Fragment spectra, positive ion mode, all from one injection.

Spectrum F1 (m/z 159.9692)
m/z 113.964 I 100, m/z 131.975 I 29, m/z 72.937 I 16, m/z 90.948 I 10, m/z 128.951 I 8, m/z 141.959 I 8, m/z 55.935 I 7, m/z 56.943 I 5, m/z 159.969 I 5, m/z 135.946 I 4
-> Reads as inorganic or metal-containing ion. Estimated probability 0.80. Observed at 0.9 min.

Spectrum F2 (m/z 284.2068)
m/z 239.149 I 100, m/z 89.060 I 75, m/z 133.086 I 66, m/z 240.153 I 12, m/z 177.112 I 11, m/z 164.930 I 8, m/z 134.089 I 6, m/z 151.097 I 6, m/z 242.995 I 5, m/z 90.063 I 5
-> C12H30NO6+; most likely C12H26O6 as [M+NH4]+. No structure assigned. Class: Organooxygen compounds. A better scan would help confirm this. Estimated probability 0.86. Observed at 0.9 min.
Ranked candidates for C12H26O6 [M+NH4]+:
- 3,6,9,12,15-Pentaoxaheptadecan-1-ol, CCOCCOCCOCCOCCOCCO 0.33
- other 0.67

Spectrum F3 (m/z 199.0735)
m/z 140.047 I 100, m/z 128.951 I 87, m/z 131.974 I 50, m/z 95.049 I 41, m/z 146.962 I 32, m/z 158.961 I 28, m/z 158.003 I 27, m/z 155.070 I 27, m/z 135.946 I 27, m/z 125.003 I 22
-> Reads as calcium adduct ion (CaC5H16N2O2Na+). A better scan would help confirm this. Estimated probability 0.72. Observed at 0.9 min.

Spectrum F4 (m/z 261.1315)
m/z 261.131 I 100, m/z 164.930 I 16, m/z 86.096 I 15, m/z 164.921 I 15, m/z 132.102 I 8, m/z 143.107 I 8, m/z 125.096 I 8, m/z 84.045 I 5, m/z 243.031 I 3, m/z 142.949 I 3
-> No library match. No confident formula. By mass alone: 132.102 C6H14NO2+, 125.096 C8H13O+, 86.096 C5H12N+, 84.045 C4H6NO+. Observed at 1.0 min.

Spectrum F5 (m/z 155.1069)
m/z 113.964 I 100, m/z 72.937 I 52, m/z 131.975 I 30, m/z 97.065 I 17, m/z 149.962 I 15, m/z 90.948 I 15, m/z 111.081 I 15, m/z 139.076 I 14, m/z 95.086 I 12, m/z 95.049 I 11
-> Peaks explained: 139.076 C8H11O2+, 111.081 C7H11O+, 97.065 C6H9O+, 95.086 C7H11+. C9H15O2+; most likely C9H14O2 as [M+H]+. No structure assigned. Some main peaks are unassigned, so the spectrum may be mixed. Observed at 1.0 min.

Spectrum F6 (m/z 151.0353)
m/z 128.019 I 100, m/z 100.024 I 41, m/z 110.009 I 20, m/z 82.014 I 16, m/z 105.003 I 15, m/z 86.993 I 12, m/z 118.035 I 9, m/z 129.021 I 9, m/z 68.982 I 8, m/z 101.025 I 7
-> Reads as magnesium adduct ion (MgC5H7N2O2+). Estimated probability 0.79. Observed at 1.0 min.

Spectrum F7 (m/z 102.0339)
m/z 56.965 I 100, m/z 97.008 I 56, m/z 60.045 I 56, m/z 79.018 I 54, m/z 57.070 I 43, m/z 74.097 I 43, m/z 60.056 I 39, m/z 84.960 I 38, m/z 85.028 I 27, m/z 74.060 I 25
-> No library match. No confident formula. Observed at 1.0 min.

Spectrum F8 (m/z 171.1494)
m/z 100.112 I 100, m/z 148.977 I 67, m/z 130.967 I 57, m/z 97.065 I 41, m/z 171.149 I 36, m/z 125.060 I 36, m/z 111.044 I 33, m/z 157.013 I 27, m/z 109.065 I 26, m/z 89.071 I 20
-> Assigned ions: 100.112 C6H14N+, 97.065 C6H9O+, 89.071 C3H9N2O+. Tentative composition C9H19N2O+. Some main peaks are unassigned, so the spectrum may be mixed. Observed at 1.0 min.

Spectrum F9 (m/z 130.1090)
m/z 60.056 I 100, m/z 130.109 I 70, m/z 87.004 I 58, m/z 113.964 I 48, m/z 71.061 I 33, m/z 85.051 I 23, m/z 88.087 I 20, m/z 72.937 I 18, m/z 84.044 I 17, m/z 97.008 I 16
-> Assigned ions: 88.087 C3H10N3+, 71.061 C3H7N2+. C4H12N5+; most likely C4H11N5 as [M+H]+. No structure assigned. Estimated probability 0.82. Observed at 1.0 min.

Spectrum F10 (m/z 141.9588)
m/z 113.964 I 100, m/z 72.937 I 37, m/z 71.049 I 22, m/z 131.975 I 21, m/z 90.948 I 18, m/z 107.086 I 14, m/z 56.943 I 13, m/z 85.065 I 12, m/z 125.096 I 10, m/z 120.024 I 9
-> Reads as iron adduct ion (FeC3H4NO2+). Estimated probability 0.97. Observed at 1.0 min.

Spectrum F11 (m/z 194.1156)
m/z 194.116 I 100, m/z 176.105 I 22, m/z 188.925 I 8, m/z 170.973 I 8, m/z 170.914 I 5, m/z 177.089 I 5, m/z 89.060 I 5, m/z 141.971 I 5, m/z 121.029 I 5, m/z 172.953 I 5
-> Fragment formulas: 177.089 C9H14NaO2+, 176.105 C9H15NNaO+. C9H17NNaO2+; most likely C9H17NO2 as [M+Na]+. No structure assigned. Observed at 1.1 min.

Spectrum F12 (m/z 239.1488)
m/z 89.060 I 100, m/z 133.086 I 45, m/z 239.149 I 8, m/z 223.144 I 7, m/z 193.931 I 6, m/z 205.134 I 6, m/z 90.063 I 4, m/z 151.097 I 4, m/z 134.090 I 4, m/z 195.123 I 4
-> Main product ions: 151.097 C6H15O4+, 133.086 C6H13O3+, 89.060 C4H9O2+. Likely pentaethylene glycol, OCCOCCOCCOCCOCCO (C10H22O6, [M+H]+). Class: Organooxygen compounds. Estimated probability 0.82. Observed at 1.1 min.
Ranked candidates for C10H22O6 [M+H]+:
- pentaethylene glycol, OCCOCCOCCOCCOCCO 0.82
- other 0.18

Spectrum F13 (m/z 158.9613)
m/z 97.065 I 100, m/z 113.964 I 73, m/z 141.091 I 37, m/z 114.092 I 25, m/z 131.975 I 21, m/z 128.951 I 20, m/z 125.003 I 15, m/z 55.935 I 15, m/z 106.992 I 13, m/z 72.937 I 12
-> Reads as inorganic or metal-containing ion. A better scan would help confirm this. Estimated probability 0.78. Observed at 1.1 min.

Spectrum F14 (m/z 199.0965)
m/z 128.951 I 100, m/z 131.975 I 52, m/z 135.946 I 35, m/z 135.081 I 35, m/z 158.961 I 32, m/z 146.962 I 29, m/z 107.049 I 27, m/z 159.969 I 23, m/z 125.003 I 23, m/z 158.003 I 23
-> C10H15O4+; most likely C10H14O4 as [M+H]+. No structure assigned. Some main peaks are unassigned, so the spectrum may be mixed. Observed at 1.1 min.

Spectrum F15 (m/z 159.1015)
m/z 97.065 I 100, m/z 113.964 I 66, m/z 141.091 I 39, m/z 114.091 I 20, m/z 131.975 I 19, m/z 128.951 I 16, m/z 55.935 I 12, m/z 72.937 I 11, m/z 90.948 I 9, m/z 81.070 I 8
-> Peaks explained: 141.091 C8H13O2+, 97.065 C6H9O+, 81.070 C6H9+. C8H15O3+; most likely C8H14O3 as [M+H]+. No structure assigned. Some main peaks are unassigned, so the spectrum may be mixed. Observed at 1.1 min.

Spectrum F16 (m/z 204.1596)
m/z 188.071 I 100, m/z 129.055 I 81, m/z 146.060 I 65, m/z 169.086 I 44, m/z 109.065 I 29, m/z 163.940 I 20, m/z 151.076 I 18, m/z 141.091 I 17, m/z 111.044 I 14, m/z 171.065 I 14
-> Ion formula C10H22NO3+; adduct and structure open. A better scan would help confirm this. Some main peaks are unassigned, so the spectrum may be mixed. Observed at 1.1 min.

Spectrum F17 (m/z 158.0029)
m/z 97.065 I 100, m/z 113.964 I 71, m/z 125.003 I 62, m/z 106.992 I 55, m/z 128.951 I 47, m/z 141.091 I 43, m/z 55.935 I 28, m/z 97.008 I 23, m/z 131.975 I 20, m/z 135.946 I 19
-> Reads as iron adduct ion (FeC5H10O2+). Estimated probability 0.97. Observed at 1.2 min.

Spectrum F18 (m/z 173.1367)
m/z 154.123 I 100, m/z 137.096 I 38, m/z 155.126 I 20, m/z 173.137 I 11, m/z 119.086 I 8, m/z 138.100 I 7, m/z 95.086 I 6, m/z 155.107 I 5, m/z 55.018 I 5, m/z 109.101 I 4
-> Likely gabapentin, NCC1(CC(=O)O)CCCCC1 (C9H17NO2, [M+H]+). Class: Carboxylic acids and derivatives. What was isolated is the M+1 isotope of that ion. Estimated probability 0.82. Observed at 1.2 min.

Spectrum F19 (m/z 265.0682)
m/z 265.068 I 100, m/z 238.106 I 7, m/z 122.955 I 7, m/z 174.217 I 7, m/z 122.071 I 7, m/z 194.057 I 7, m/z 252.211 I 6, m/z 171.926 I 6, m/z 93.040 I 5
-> Ion formula C11H14NaO6+; adduct and structure open. This ion alone may not settle the call. Observed at 1.2 min.

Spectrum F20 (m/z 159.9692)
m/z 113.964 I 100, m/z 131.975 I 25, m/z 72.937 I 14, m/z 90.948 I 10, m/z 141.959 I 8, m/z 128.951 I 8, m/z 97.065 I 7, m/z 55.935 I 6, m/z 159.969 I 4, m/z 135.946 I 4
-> Reads as inorganic or metal-containing ion. Estimated probability 0.80. Observed at 1.3 min.

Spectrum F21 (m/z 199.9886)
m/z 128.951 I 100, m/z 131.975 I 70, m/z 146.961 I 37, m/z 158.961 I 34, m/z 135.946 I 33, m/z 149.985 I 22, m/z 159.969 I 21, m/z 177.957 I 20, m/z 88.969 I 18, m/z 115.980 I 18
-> Reads as inorganic or metal-containing ion. Estimated probability 0.80. Observed at 1.3 min.

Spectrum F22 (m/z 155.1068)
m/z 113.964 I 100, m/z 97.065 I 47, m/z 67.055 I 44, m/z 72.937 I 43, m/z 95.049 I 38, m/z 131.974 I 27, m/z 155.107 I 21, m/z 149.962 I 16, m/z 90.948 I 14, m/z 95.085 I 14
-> Fragment formulas: 97.065 C6H9O+, 95.085 C7H11+, 95.049 C6H7O+, 67.055 C5H7+. C9H15O2+; most likely C9H14O2 as [M+H]+. No structure assigned. Observed at 1.3 min.

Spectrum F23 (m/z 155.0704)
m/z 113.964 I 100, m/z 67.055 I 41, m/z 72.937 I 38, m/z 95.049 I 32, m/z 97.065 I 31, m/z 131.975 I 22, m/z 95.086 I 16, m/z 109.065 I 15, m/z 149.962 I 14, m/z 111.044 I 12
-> Assigned ions: 97.065 C6H9O+, 95.049 C6H7O+, 67.055 C5H7+. Ion formula C8H11O3+; adduct and structure open. Observed at 1.3 min.

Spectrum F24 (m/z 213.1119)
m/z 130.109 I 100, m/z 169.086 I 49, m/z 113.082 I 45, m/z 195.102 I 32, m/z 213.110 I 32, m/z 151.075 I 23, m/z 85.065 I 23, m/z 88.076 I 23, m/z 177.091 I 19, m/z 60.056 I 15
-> C11H17O4+; most likely C11H16O4 as [M+H]+. No structure assigned. A better scan would help confirm this. Estimated probability 0.83. Observed at 1.3 min.

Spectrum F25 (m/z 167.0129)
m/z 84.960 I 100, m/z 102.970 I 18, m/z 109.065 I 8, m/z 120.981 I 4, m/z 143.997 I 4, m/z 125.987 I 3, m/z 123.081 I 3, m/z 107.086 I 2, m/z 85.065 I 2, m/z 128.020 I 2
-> Reads as inorganic or metal-containing ion. Estimated probability 0.80. Observed at 1.4 min.

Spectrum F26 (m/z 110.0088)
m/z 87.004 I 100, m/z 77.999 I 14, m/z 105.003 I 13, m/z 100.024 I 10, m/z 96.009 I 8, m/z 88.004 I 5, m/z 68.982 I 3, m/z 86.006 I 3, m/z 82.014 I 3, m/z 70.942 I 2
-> Reads as magnesium adduct ion (MgC3H4NO2+). Estimated probability 0.94. Observed at 1.4 min.

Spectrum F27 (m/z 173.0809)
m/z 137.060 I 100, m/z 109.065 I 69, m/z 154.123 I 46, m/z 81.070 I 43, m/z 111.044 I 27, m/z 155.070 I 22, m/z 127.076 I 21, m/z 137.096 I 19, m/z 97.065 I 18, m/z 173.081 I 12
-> Peaks explained: 137.060 C8H9O2+, 109.065 C7H9O+, 81.070 C6H9+. C8H13O4+; most likely C8H12O4 as [M+H]+. No structure assigned. Estimated probability 0.80. Observed at 1.4 min.

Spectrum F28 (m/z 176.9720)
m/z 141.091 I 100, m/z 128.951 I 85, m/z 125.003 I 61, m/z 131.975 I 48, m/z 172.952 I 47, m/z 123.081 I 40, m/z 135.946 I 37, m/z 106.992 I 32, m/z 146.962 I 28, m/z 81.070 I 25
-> Reads as inorganic or metal-containing ion. Estimated probability 0.80. Observed at 1.4 min.

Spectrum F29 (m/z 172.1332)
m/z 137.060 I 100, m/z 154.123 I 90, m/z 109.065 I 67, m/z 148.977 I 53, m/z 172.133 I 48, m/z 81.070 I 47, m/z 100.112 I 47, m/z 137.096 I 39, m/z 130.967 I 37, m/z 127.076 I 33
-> Fragments: 154.123 C9H16NO+, 109.065 C7H9O+, 100.112 C6H14N+, 81.070 C6H9+. Ion formula C9H18NO2+; adduct and structure open. Estimated probability 1.00. Observed at 1.4 min.
Ranked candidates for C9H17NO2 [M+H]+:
- gabapentin, NCC1(CC(=O)O)CCCCC1 0.47
- other 0.53

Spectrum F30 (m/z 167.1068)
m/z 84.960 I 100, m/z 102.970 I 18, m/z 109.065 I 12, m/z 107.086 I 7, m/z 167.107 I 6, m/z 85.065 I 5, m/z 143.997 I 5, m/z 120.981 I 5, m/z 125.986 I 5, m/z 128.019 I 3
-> Main product ions: 109.065 C7H9O+, 107.086 C8H11+, 85.065 C5H9O+. C10H15O2+; most likely C10H14O2 as [M+H]+. No structure assigned. Some main peaks are unassigned, so the spectrum may be mixed. Observed at 1.4 min.

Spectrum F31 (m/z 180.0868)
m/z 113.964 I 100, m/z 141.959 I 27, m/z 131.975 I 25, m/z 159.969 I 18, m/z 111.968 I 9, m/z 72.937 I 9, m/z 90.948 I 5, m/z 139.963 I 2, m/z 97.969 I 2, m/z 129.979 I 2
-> Reads as inorganic or metal-containing ion. Estimated probability 0.80. Observed at 1.4 min.

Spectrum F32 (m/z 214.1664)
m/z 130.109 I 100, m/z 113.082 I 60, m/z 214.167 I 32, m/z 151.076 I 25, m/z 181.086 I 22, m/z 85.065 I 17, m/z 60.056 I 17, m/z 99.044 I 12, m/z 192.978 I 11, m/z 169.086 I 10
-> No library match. No confident formula. By mass alone: 113.082 C4H9N4+. Observed at 1.4 min.

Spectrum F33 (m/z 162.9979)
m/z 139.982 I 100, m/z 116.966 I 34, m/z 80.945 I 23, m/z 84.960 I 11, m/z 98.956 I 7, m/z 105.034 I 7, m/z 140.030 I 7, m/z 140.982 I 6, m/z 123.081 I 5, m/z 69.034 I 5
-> Reads as inorganic or metal-containing ion. Estimated probability 0.80. Observed at 1.5 min.

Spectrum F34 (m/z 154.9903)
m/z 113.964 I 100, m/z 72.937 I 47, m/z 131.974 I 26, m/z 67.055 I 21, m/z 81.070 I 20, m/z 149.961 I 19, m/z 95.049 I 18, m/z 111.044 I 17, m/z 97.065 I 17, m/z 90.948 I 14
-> Reads as iron adduct ion (FeC4H7N2O+). Estimated probability 0.95. Observed at 1.5 min.

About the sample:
Species: Homo sapiens
Instrument: Q Exactive
Preparation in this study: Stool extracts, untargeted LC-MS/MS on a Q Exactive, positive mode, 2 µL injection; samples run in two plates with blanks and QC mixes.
Method: positive mode, Q Exactive
Clinical group: schizophrenia
Material: stool
Title: Schizophrenia and aging study
Tags: Metabolomics, Stool, LC/MS
